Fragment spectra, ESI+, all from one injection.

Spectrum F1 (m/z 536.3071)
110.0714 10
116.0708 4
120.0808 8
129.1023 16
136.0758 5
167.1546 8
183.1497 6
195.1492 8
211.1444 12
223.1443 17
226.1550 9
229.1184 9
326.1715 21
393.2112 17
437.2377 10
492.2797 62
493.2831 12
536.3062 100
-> Ion formula probably C24H43N5NaO7+. Retention time: 144 s.
Peak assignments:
- m/z 536.3062 C24H43N5NaO7+ precursor
- m/z 492.2797 C22H39N5NaO6+ (C2H4O lost)
- m/z 437.2377 C19H34N4NaO6+ (C5H9NO lost)
- m/z 393.2112 C17H30N4NaO5+
- m/z 326.1715 C15H24N3O5+
- m/z 229.1184 C10H17N2O4+
- m/z 226.1550 C11H20N3O2+
- m/z 223.1443 C12H19N2O2+
- m/z 211.1444 C11H19N2O2+
- m/z 195.1492 C11H19N2O+
- m/z 183.1497 C10H19N2O+
- m/z 167.1546 C10H19N2+
- m/z 136.0758 C8H10NO+
- m/z 120.0808 C8H10N+
- m/z 116.0708 C5H10NO2+
- m/z 110.0714 C5H8N3+

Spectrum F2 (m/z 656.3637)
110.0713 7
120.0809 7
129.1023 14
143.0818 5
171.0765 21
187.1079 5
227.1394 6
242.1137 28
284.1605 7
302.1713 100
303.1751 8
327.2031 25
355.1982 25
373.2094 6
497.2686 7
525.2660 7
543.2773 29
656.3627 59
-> Small ions: 171.0765 C7H11N2O3+, 120.0809 C8H10N+, 110.0713 C5H8N3+. Retention time: 153 s.

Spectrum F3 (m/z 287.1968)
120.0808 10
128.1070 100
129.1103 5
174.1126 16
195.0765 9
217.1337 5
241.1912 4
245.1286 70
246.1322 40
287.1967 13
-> Ion C14H27N2O4+, likely [M+H]+ of C14H26N2O4; structure open. Retention time: 159 s.
Peak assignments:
- m/z 287.1967 C14H27N2O4+ precursor
- m/z 241.1912 C13H25N2O2+ (CH2O2 lost)
- m/z 217.1337 C13H17N2O+ (CH10O3 lost)
- m/z 174.1126 C8H16NO3+
- m/z 128.1070 C7H14NO+
- m/z 120.0808 C8H10N+

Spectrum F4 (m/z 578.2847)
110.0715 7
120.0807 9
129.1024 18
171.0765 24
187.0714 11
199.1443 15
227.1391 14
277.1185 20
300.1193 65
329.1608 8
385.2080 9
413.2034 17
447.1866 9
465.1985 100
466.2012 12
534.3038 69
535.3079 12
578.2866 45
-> Ion formula probably C27H40N5O9+. Retention time: 148 s.
Peak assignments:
- m/z 578.2866 C27H40N5O9+ precursor
- m/z 465.1985 C21H29N4O8+
- m/z 447.1866 C21H27N4O7+
- m/z 413.2034 C18H29N4O7+
- m/z 385.2080 C17H29N4O6+
- m/z 300.1193 C12H18N3O6+
- m/z 277.1185 C14H17N2O4+
- m/z 227.1391 C11H19N2O3+
- m/z 199.1443 C10H19N2O2+
- m/z 187.0714 C7H11N2O4+
- m/z 171.0765 C7H11N2O3+
- m/z 120.0807 C8H10N+
- m/z 110.0715 C5H8N3+

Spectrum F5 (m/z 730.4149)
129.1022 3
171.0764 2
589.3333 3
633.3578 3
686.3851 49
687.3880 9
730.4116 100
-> [M+Na]+ of C34H57N7O9; a weak lead is CC(C)C(NC(=O)C(NC(=O)C1CCCN1C(=O)C(N)C(C)O)C(C)C)C(=O)NC(C(=O)N1CCCC1C(=O)N1CCCC1C(=O)O)C(C)C or something close to it. This ion alone may not settle the call. Retention time: 159 s.
Peak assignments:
- m/z 730.4116 C34H57N7NaO9+ precursor
- m/z 633.3578 C29H50N6NaO8+ (C5H7NO lost)

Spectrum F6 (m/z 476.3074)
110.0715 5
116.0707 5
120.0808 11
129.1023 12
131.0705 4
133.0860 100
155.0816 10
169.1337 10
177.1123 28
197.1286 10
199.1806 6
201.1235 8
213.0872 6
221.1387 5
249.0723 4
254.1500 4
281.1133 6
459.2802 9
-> Likely decaethylene glycol, OCCOCCOCCOCCOCCOCCOCCOCCOCCOCCO or a close isomer (C20H42O11, [M+NH4]+). Retention time: 156 s.
Ranked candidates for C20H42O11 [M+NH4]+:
- decaethylene glycol, OCCOCCOCCOCCOCCOCCOCCOCCOCCOCCO, p=0.37
- not listed, p=0.63
Peak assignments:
- m/z 459.2802 C20H43O11+ (NH3 lost)
- m/z 221.1387 C10H21O5+
- m/z 177.1123 C8H17O4+
- m/z 133.0860 C6H13O3+
- m/z 131.0705 C6H11O3+

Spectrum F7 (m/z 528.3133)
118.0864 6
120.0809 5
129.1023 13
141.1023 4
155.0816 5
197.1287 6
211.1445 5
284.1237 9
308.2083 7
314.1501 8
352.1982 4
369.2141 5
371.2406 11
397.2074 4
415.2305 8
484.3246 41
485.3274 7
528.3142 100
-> Precursor loses CO2 to 484.3246. Small ions: 155.0816 C7H11N2O2+, 141.1023 C7H13N2O+, 120.0809 C8H10N+, 118.0864 C5H12NO2+. Retention time: 161 s.

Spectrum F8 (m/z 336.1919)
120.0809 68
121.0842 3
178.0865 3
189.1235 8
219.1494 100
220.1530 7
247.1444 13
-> [M+H]+ of C17H25N3O4; a weak lead is Phe-Val-Ala, CC(NC(=O)C(NC(=O)C(N)Cc1ccccc1)C(C)C)C(=O)O or something close to it. Retention time: 155 s.
Ranked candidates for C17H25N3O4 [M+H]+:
- Phe-Val-Ala, CC(NC(=O)C(NC(=O)C(N)Cc1ccccc1)C(C)C)C(=O)O, p=0.21
- not listed, p=0.79
Peak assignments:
- m/z 247.1444 C14H19N2O2+ (C3H7NO2 lost)
- m/z 219.1494 C13H19N2O+
- m/z 189.1235 C8H17N2O3+
- m/z 120.0809 C8H10N+

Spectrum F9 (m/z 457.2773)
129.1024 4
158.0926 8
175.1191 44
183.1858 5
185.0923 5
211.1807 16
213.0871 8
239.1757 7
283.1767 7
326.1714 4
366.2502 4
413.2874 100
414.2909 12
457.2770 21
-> Tentative formulas, best first: C20H37N6O6+, score 0.27. Precursor loses CO2 to 413.2874. Small ions: 158.0926 C6H12N3O2+. Retention time: 160 s.

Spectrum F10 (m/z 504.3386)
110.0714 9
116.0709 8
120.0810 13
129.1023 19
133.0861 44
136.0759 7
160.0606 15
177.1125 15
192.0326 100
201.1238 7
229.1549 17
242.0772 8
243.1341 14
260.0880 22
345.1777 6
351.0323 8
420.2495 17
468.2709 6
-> Ion formula probably C22H50NO11+. This scan alone may not settle the call. Some main peaks are unassigned, so the spectrum may be mixed. Retention time: 156 s.

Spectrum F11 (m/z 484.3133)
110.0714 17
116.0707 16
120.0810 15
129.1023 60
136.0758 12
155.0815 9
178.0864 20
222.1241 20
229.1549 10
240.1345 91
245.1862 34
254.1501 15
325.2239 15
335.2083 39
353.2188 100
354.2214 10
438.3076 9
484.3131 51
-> Ion C23H42N5O6+, likely [M+H]+ of C23H41N5O6; structure open. Retention time: 155 s.
Peak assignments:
- m/z 484.3131 C23H42N5O6+ precursor
- m/z 438.3076 C22H40N5O4+ (CH2O2 lost)
- m/z 353.2188 C17H29N4O4+
- m/z 335.2083 C17H27N4O3+
- m/z 325.2239 C16H29N4O3+
- m/z 254.1501 C12H20N3O3+
- m/z 245.1862 C12H25N2O3+
- m/z 240.1345 C11H18N3O3+
- m/z 229.1549 C11H21N2O3+
- m/z 222.1241 C11H16N3O2+
- m/z 178.0864 C10H12NO2+
- m/z 155.0815 C7H11N2O2+
- m/z 136.0758 C8H10NO+
- m/z 120.0810 C8H10N+
- m/z 116.0707 C5H10NO2+
- m/z 110.0714 C5H8N3+

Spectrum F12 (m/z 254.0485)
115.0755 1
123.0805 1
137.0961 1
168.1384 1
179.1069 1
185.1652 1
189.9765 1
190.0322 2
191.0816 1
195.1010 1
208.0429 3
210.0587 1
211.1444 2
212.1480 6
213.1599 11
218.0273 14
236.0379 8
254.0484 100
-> Ion C11H12NO4S+, likely [M+H]+ of C11H11NO4S; structure open. Retention time: 156 s.
Ranked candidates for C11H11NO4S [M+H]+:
- 2-(2-carboxyphenyl)-1,3-thiazolidine-4-carboxylic acid, O=C(O)c1ccccc1C1NC(C(=O)O)CS1, p=0.14
- not listed, p=0.86
Peak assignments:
- m/z 254.0484 C11H12NO4S+ precursor
- m/z 236.0379 C11H10NO3S+ (H2O lost)
- m/z 218.0273 C11H8NO2S+ (2 H2O lost)
- m/z 210.0587 C10H12NO2S+ (CO2 lost)
- m/z 208.0429 C10H10NO2S+ (CH2O2 lost)
- m/z 190.0322 C10H8NOS+ (CH2O2 + H2O lost)
- m/z 123.0805 C8H11O+

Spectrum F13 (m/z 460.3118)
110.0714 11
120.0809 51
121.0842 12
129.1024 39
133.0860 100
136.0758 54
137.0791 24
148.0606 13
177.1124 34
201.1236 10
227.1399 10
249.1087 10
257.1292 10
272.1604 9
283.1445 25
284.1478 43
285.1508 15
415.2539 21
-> Ion formula probably C20H46NO10+. Class: Organooxygen compounds. This scan alone may not settle the call. Retention time: 146 s.
Peak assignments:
- m/z 415.2539 C18H39O10+ (C2H7N lost)
- m/z 177.1124 C8H17O4+
- m/z 133.0860 C6H13O3+

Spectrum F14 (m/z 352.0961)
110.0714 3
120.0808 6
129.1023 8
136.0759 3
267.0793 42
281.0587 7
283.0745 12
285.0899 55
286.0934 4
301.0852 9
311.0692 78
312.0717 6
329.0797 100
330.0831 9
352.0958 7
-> Small ions: 120.0808 C8H10N+. Retention time: 149 s.

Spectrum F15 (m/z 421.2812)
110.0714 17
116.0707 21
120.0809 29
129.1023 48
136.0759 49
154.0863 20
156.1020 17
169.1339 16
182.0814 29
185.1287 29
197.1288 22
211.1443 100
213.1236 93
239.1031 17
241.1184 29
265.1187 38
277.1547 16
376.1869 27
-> Ion formula probably C22H37N4O4+. This scan alone may not settle the call. Retention time: 145 s.
Peak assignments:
- m/z 277.1547 C15H21N2O3+
- m/z 265.1187 C13H17N2O4+
- m/z 241.1184 C11H17N2O4+
- m/z 239.1031 C11H15N2O4+
- m/z 213.1236 C10H17N2O3+
- m/z 211.1443 C11H19N2O2+
- m/z 197.1288 C10H17N2O2+
- m/z 185.1287 C9H17N2O2+
- m/z 182.0814 C9H12NO3+
- m/z 169.1339 C9H17N2O+
- m/z 156.1020 C8H14NO2+
- m/z 154.0863 C8H12NO2+
- m/z 136.0759 C8H10NO+
- m/z 120.0809 C8H10N+
- m/z 116.0707 C5H10NO2+
- m/z 110.0714 C5H8N3+

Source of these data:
Organism: Pseudomonas sp. GV058
Mass spectrometer: Q Exactive
Method: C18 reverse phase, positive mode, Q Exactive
Extract: methanol-water (1:1)
Strain: Pseudomonas sp. GV058
Material: culture supernatant
Medium: R2A
Data set: Populus trees 153 microbial isolates
